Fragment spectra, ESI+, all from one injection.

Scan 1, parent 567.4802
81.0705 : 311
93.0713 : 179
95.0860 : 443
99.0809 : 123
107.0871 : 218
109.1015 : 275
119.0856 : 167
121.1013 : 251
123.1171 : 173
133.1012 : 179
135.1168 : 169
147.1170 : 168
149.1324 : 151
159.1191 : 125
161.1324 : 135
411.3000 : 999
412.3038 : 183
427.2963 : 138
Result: Fragments with one fitting formula: 161.1324 C12H17+, 149.1324 C11H17+, 123.1171 C9H15+, 119.0856 C9H11+, 109.1015 C8H13+, 95.0860 C7H11+, 81.0705 C6H9+. No formula scored well. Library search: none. Elutes at 367 s.

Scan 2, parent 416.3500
81.0704 : 209 C6H9+
83.0861 : 115 C6H11+
95.0860 : 338 C7H11+
97.1016 : 129 C7H13+
109.1013 : 206 C8H13+
119.0857 : 131 C9H11+
121.1028 : 139
123.1184 : 129
135.1183 : 146
151.0991 : 672 C9H13NO+•
342.3145 : 301 C24H40N+
370.3157 : 294
381.3215 : 137
384.3256 : 999 C26H42NO+
385.3294 : 451
398.3421 : 587 C27H44NO+
399.3489 : 610 C27H45NO+•
400.3537 : 188
Result: Ion C27H46NO2+, likely [M+H]+ of C27H45NO2; structure open. Class: Steroids and steroid derivatives. (p = 0.85). Elutes at 368 s.
Possible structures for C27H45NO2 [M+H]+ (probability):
  CC(C)CCCC(C)C1CCC2C3CCC4CC(=NO)C5OC5C4(C)C3CCC12C: 6%
  CC(C)CCCC(C)C1CCC2C3CC(=NO)C4=CC(O)CCC4(C)C3CCC12C: 4%
  something else: 90%

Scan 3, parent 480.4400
81.0704 : 125 C6H9+
89.0602 : 102
93.0703 : 57 C7H9+
95.0860 : 131 C7H11+
107.0859 : 82 C8H11+
109.1027 : 115
119.0856 : 66 C9H11+
121.1028 : 104
123.1184 : 71
133.0860 : 58
135.1185 : 74
147.1169 : 65
196.2089 : 102
208.2058 : 999 C14H26N+
209.2092 : 158
226.2199 : 108
462.4322 : 60 C30H56NO2+
463.3643 : 88
Result: Tentatively the lipid Cer 30:2;O2 (C30H57NO3, [M+H]+). (p = 0.57). Elutes at 368 s.

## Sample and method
Study organism: Homo sapiens
MS platform: Q Exactive
Preparation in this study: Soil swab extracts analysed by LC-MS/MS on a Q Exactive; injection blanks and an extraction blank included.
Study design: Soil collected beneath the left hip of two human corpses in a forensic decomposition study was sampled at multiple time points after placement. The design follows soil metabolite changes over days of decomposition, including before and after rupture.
Run details: setting: pine forest; treatment: corpse decomposition; time: 10 days since placement; health: post rupture; material: soil beneath corpse left hip
Project: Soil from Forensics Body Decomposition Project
